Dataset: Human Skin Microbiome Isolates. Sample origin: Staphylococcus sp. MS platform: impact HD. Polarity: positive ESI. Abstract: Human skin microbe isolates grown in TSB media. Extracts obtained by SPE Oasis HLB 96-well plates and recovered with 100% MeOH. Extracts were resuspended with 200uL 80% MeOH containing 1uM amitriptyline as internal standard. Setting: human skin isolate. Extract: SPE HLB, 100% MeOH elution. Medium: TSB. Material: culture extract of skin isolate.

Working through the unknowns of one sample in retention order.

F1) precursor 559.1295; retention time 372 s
559.127 100.0 = precursor
357.057 11.7
299.047 10.3
225.038 9.2 = C9H6N4NaO2+
301.047 8.6
223.044 7.5
358.055 5.8
227.025 4.6
286.995 4.4 = C10H5ClN4NaO3+
284.998 4.0
300.046 3.8
194.985 3.5
268.986 3.4
224.048 3.3
226.021 2.7
373.094 2.6
285.995 2.3
356.067 2.3 = C18H12ClN5Na+
Identity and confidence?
Ion formula probably C26H25ClN6NaO3S+. This scan alone may not settle the call.
Candidates for C26H25ClN6O3S [M+Na]+, with the chance of each: 0.08 N#CCCN(C1CCCC1)S(=O)(=O)c1ccc(Nc2ncc3c(n2)-c2ccc(Cl)cc2NC(=O)C3)cc1; 0.03 [C-]#[N+]CCN(C1CCCC1)S(=O)(=O)c1ccc(Nc2ncc3c(n2)-c2ccc(Cl)cc2NC(=O)C3)cc1; 0.89 something else

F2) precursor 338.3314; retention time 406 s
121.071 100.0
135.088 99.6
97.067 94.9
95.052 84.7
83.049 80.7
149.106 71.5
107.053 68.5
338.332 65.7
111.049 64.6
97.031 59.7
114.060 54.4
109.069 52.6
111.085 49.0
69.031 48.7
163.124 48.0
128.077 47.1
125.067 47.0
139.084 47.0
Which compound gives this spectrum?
Low-mass fragments fit 83.049 C5H7O+.

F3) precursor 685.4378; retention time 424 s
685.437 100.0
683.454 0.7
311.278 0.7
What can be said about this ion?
The ion is C42H63NaO4P+. This ion alone may not settle the call.

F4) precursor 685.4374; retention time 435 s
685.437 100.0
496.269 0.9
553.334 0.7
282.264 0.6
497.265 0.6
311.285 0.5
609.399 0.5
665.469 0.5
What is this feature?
The ion is C42H63NaO4P+. This ion alone may not settle the call.

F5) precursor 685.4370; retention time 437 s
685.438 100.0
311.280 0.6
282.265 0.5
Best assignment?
Ion formula probably C37H67O7P2+. This scan alone may not settle the call.

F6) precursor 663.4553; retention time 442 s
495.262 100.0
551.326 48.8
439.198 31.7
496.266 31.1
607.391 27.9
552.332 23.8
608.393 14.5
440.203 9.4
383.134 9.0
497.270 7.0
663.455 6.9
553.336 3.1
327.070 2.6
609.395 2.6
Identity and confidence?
The ion is C42H64O4P+. This scan alone may not settle the call.

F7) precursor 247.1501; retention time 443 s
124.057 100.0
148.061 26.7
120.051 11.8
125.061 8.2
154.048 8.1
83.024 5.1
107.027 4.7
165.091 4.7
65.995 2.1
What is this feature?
Not annotated.

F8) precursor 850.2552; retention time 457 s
355.060 100.0
359.019 37.7
299.049 33.6
356.061 33.3
371.091 29.0 = C23H15O5+
429.082 26.3 = C21H17O10+
357.058 23.0
223.045 22.7 = C7H11O8+
284.996 19.4 = C6H7NO12+•
372.092 14.6 = C15H18NO10+
360.020 10.2
341.008 9.8
300.050 9.7
430.082 9.3
281.036 8.8 = C5H13O13+
167.032 8.6
225.024 8.4 = C6H9O9+
373.078 8.0 = C15H17O11+
What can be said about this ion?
Ion formula probably C42H44NO18+. This ion alone may not settle the call.

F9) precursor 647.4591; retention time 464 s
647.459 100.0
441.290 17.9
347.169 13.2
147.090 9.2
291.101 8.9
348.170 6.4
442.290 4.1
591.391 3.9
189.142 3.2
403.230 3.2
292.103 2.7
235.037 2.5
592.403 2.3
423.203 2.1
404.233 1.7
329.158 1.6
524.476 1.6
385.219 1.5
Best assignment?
The ion is C42H64O3P+. This scan alone may not settle the call.

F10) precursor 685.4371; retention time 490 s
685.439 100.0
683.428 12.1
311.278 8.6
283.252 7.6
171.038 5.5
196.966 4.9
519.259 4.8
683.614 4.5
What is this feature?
The ion is C42H63NaO4P+. This ion alone may not settle the call.

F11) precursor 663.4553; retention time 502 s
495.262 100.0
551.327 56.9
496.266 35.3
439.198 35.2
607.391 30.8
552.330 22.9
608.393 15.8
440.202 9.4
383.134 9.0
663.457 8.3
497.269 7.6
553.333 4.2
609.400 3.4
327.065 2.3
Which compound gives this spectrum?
The ion is C42H64O4P+. This scan alone may not settle the call.

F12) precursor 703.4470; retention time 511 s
607.392 100.0 = C38H56O4P+ loss of C4H9NaO
551.326 97.8 = C32H49NaO4P+ loss of C10H16O
495.260 93.7
663.455 61.5 = C42H64O4P+ loss of HNaO
439.198 20.3
496.272 13.9
701.414 9.9
552.327 8.1
664.458 7.6
608.393 5.7
What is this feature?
Ion formula probably C42H65NaO5P+.

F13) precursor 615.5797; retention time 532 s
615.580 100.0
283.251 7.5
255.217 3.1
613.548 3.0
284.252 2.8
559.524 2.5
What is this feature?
Ion formula probably C38H76N2NaO2+. This scan alone may not settle the call.

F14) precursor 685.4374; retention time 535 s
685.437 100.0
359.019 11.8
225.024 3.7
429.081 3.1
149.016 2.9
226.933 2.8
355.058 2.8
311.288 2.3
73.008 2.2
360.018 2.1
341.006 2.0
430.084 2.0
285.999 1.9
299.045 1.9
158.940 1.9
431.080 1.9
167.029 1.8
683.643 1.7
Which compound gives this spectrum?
The ion is C42H63NaO4P+. This ion alone may not settle the call.

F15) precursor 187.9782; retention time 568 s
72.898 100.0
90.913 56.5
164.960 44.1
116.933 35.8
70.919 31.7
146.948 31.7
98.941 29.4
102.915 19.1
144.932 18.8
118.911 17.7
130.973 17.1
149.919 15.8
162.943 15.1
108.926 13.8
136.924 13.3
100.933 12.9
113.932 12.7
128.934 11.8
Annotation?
Likely inorganic or metal-containing ion.

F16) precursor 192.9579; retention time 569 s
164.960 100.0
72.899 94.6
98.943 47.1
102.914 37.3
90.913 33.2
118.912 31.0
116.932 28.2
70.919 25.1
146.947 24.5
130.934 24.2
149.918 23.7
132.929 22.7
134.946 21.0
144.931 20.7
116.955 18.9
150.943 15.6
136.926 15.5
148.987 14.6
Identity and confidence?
Likely inorganic or metal-containing ion.

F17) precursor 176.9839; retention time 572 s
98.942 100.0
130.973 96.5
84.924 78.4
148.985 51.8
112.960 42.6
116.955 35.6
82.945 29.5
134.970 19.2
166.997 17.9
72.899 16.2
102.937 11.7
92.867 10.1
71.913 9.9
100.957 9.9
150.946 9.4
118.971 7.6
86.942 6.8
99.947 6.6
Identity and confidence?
Likely inorganic or metal-containing ion.

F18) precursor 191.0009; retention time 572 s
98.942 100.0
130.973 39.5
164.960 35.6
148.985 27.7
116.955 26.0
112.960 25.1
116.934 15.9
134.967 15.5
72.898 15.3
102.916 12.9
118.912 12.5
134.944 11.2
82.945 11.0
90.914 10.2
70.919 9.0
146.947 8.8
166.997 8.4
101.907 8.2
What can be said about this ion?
Likely inorganic or metal-containing ion.

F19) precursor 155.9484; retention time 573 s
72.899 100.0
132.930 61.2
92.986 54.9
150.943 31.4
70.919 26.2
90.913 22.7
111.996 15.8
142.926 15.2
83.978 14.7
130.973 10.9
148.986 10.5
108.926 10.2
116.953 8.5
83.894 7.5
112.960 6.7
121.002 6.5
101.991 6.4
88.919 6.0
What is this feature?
Likely inorganic or metal-containing ion.

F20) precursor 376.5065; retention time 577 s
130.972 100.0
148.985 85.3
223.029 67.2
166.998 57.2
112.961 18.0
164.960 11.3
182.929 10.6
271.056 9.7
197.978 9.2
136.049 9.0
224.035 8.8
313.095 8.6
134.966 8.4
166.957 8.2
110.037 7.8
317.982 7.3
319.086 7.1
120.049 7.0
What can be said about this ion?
Likely inorganic or metal-containing ion. This scan alone may not settle the call.

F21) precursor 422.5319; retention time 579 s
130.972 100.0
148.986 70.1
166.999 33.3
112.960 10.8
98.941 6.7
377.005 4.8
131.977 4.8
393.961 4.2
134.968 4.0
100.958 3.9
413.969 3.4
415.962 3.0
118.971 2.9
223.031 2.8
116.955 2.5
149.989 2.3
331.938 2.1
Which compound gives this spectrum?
Likely inorganic or metal-containing ion.

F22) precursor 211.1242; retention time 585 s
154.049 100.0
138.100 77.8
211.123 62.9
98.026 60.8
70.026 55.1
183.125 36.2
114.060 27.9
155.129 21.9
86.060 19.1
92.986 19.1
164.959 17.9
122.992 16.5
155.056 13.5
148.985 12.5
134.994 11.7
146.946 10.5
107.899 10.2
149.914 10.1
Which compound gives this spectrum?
No annotation.

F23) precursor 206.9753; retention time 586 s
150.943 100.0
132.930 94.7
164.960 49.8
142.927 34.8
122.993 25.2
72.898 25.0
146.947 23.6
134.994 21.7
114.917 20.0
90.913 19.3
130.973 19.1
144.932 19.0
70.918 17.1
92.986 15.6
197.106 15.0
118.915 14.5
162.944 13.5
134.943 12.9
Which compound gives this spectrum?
Likely inorganic or metal-containing ion.

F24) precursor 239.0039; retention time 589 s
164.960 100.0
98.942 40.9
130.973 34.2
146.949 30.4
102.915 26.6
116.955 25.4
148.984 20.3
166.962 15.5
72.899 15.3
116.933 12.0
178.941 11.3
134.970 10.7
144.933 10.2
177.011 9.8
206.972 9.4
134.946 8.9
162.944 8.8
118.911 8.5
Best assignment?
Likely inorganic or metal-containing ion.

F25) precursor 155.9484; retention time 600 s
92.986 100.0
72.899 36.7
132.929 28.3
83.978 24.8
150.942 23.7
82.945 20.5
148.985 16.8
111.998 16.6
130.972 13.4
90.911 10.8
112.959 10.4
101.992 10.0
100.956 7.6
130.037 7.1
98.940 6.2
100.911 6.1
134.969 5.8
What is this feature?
Likely inorganic or metal-containing ion.
